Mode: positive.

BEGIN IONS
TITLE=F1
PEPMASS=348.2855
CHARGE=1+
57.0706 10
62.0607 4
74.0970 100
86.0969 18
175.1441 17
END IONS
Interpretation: Low-mass fragments fit 86.0969 C5H12N+, 74.0970 C4H12N+. Often a marker: 86.0969 (leucine or isoleucine immonium); isomers are possible. Ranked ion formulas (unconfirmed): C17H38N3O4+ (score 0.34, explains 75%). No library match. RT 10.3 min.

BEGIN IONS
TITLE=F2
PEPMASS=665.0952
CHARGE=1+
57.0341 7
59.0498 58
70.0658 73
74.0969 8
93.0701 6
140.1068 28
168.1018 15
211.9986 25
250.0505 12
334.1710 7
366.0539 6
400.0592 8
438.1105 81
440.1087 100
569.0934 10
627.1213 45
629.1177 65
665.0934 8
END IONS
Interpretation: Low-mass fragments fit 93.0701 C7H9+, 74.0969 C4H12N+, 57.0341 C3H5O+. No formula scored well. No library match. RT 10.3 min.

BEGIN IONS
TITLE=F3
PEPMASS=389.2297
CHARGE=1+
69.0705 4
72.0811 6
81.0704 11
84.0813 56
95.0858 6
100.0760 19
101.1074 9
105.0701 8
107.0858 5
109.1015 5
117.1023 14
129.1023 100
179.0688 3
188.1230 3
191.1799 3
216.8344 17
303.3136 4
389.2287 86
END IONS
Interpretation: Low-mass fragments fit 129.1023 C6H13N2O+, 100.0760 C5H10NO+, 84.0813 C5H10N+. Often a marker: 84.0813 (lysine or pipecolate immonium); isomers are possible. Ranked ion formulas (unconfirmed): C19H29N6O3+ (score 0.10, explains 82%). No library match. RT 10.4 min.

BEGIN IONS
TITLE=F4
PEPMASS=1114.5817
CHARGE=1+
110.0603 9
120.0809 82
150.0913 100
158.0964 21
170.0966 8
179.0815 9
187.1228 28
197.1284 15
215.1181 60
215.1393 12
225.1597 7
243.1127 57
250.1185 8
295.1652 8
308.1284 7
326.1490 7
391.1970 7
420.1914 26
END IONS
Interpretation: Low-mass fragments fit 158.0964 C11H12N+, 150.0913 C9H12NO+, 120.0809 C8H10N+. Often a marker: 120.0809 (phenylalanine immonium); isomers are possible. No formula scored well. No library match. RT 10.4 min.

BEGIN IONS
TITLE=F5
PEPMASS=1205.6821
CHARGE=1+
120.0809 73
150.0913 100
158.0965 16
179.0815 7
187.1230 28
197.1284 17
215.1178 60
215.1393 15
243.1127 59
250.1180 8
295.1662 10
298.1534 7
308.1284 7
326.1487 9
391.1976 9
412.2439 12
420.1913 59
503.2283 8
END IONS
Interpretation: Low-mass fragments fit 158.0965 C11H12N+, 150.0913 C9H12NO+, 120.0809 C8H10N+. Often a marker: 120.0809 (phenylalanine immonium); isomers are possible. No formula scored well. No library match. RT 10.4 min.

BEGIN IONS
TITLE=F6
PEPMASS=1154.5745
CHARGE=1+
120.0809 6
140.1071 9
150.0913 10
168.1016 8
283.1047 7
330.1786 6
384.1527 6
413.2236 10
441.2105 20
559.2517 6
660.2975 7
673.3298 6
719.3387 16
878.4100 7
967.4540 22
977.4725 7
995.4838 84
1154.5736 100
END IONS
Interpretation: Low-mass fragments fit 150.0913 C9H12NO+, 140.1071 C8H14NO+, 120.0809 C8H10N+. No formula scored well. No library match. RT 10.4 min.

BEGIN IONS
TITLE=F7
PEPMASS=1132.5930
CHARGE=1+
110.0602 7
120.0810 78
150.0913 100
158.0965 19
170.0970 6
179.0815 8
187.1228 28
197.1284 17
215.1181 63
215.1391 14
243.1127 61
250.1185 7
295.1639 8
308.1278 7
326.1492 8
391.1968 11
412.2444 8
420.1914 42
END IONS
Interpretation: Low-mass fragments fit 158.0965 C11H12N+, 150.0913 C9H12NO+, 120.0810 C8H10N+. Often a marker: 120.0810 (phenylalanine immonium); isomers are possible. No formula scored well. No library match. RT 10.4 min.

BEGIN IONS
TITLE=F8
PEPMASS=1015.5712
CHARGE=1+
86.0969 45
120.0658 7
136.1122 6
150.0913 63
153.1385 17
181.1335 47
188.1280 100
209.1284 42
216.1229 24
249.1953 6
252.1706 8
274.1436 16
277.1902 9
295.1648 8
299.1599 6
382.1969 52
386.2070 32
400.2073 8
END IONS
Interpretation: Low-mass fragments fit 153.1385 C9H17N2+, 150.0913 C9H12NO+, 86.0969 C5H12N+. Often a marker: 86.0969 (leucine or isoleucine immonium); isomers are possible. No formula scored well. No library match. RT 10.4 min.

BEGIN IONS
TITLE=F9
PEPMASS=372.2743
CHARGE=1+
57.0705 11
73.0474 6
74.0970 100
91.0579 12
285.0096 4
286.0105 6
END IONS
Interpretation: Main product ions: 74.0970 C4H12N+, 57.0705 C4H9+. Ion formula probably C20H38NO5+. Estimated probability 0.60. RT 10.4 min.

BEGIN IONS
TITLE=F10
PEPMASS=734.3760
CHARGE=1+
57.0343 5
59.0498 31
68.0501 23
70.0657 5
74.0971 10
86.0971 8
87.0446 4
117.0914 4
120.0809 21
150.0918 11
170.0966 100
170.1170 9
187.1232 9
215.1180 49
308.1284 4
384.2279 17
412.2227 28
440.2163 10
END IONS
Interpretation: Low-mass fragments fit 170.0966 C12H12N+, 120.0809 C8H10N+, 68.0501 C4H6N+. Often a marker: 120.0809 (phenylalanine immonium); isomers are possible. No formula scored well. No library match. RT 10.5 min.

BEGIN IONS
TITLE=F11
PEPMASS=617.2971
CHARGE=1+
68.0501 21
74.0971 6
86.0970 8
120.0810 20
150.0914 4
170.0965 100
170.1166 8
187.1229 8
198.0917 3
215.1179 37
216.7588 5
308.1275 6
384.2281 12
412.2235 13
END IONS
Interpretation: Low-mass fragments fit 170.0965 C12H12N+, 120.0810 C8H10N+, 68.0501 C4H6N+. Often a marker: 120.0810 (phenylalanine immonium); isomers are possible. No formula scored well. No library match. RT 10.5 min.

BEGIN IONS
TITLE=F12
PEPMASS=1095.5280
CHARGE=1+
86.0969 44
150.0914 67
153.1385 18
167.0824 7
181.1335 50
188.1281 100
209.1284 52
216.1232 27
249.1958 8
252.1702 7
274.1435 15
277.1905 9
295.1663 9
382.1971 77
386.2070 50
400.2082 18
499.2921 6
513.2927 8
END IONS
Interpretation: Low-mass fragments fit 153.1385 C9H17N2+, 150.0914 C9H12NO+, 86.0969 C5H12N+. Often a marker: 86.0969 (leucine or isoleucine immonium); isomers are possible. No formula scored well. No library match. RT 10.5 min.

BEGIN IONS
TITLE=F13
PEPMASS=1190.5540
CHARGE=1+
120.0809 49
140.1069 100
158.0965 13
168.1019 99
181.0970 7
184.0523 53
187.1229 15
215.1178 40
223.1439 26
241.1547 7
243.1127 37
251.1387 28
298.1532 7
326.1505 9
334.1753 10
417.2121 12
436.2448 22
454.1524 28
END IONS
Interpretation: Low-mass fragments fit 158.0965 C11H12N+, 140.1069 C8H14NO+, 120.0809 C8H10N+. Often a marker: 120.0809 (phenylalanine immonium); isomers are possible. No formula scored well. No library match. RT 10.5 min.

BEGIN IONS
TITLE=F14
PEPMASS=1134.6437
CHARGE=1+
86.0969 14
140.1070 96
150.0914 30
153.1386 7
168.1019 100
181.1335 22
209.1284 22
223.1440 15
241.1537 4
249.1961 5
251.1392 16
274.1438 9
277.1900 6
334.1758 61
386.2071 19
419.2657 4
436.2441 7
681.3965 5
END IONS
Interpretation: Low-mass fragments fit 150.0914 C9H12NO+, 140.1070 C8H14NO+, 86.0969 C5H12N+. No formula scored well. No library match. RT 10.5 min.

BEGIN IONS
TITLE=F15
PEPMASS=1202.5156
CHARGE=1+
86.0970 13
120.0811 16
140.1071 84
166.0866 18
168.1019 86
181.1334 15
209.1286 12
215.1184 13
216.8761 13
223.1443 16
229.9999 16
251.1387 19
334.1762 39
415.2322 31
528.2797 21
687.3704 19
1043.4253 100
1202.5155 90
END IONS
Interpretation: Low-mass fragments fit 140.1071 C8H14NO+, 120.0811 C8H10N+, 86.0970 C5H12N+. Often a marker: 120.0811 (phenylalanine immonium); isomers are possible. No formula scored well. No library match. RT 10.5 min.

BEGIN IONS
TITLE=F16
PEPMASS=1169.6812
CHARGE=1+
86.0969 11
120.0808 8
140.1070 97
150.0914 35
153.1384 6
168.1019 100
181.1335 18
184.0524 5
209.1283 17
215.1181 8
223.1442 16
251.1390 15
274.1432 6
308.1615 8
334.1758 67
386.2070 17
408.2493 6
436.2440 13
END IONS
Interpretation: Low-mass fragments fit 150.0914 C9H12NO+, 140.1070 C8H14NO+, 86.0969 C5H12N+. No formula scored well. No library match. RT 10.6 min.

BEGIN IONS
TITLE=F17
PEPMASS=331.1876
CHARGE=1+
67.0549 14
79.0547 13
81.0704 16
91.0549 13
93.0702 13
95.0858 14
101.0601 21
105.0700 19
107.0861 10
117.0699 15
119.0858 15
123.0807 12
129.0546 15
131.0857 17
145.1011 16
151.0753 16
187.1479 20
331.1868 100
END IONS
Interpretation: Ion formula probably C18H28NaO4+. The call may need more than this one scan. Estimated probability 0.62. RT 10.6 min.

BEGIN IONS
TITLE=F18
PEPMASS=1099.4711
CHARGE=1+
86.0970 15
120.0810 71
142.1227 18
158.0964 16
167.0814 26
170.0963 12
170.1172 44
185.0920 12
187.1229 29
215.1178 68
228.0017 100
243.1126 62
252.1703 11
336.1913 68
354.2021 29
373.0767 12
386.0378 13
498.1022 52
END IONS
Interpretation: Low-mass fragments fit 158.0964 C11H12N+, 142.1227 C8H16NO+, 120.0810 C8H10N+. Often a marker: 120.0810 (phenylalanine immonium); isomers are possible. No formula scored well. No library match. RT 10.6 min.

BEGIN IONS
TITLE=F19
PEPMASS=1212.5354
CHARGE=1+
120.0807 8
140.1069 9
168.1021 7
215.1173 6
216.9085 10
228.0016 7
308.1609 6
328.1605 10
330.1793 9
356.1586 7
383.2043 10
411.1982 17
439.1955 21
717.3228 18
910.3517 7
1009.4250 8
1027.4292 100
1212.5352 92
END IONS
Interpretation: Low-mass fragments fit 140.1069 C8H14NO+, 120.0807 C8H10N+. No formula scored well. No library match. RT 10.6 min.

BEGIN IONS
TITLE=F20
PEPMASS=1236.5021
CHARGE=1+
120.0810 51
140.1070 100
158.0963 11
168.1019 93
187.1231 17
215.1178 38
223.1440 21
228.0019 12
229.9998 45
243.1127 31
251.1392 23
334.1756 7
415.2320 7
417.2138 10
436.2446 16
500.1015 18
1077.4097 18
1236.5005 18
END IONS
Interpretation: Low-mass fragments fit 140.1070 C8H14NO+, 120.0810 C8H10N+. Often a marker: 120.0810 (phenylalanine immonium); isomers are possible. No formula scored well. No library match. RT 10.6 min.

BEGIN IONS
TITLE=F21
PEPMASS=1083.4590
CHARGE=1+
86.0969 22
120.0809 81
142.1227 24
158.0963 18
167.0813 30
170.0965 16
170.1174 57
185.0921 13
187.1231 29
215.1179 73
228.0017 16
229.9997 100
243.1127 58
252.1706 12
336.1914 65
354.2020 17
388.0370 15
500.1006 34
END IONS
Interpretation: Low-mass fragments fit 142.1227 C8H16NO+, 120.0809 C8H10N+, 86.0969 C5H12N+. Often a marker: 120.0809 (phenylalanine immonium), 86.0969 (leucine or isoleucine immonium); isomers are possible. No formula scored well. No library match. RT 10.6 min.

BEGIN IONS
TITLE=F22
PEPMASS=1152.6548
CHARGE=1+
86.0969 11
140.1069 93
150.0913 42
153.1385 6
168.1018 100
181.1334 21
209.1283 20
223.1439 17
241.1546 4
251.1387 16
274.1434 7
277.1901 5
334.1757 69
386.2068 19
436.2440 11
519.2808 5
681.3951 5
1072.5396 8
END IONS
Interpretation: Low-mass fragments fit 150.0913 C9H12NO+, 140.1069 C8H14NO+, 86.0969 C5H12N+. No formula scored well. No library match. RT 10.6 min.

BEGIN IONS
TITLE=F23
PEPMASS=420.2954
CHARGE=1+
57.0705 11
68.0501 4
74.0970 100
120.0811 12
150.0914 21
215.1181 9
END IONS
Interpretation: Ranked ion formulas (unconfirmed): C21H42NO7+ (score 0.81, explains 63%). Under C21H42NO7+: peaks explained: 150.0914 C9H12NO+, 57.0705 C4H9+. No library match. RT 10.6 min.

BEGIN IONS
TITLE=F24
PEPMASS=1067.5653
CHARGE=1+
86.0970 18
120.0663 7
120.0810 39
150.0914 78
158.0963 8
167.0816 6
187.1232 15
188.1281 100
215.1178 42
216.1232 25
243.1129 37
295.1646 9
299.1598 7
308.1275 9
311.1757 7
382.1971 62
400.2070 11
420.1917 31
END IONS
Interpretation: Low-mass fragments fit 150.0914 C9H12NO+, 120.0810 C8H10N+, 86.0970 C5H12N+. Often a marker: 120.0810 (phenylalanine immonium), 86.0970 (leucine or isoleucine immonium); isomers are possible. No formula scored well. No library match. RT 10.7 min.

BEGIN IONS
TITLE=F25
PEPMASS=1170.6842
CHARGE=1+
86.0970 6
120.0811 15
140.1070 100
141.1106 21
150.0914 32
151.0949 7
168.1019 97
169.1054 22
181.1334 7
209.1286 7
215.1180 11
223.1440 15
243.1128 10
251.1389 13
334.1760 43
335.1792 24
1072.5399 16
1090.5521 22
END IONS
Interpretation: Low-mass fragments fit 150.0914 C9H12NO+, 140.1070 C8H14NO+, 120.0811 C8H10N+. No formula scored well. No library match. RT 10.7 min.

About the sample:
Source: Rivularia sp.
Instrument: Q Exactive HF
Preparation in this study: Methanol extract or standards injected on Kinetex C18 micro-flow column (150x1 mm) with water/acetonitrile 0.1% formic acid gradient; post-column ammonium acetate make-up and chymotrypsin infusion; Q Exactive HF, positive mode.
This injection: material: cyanobacterial biofilm crude extract
Title: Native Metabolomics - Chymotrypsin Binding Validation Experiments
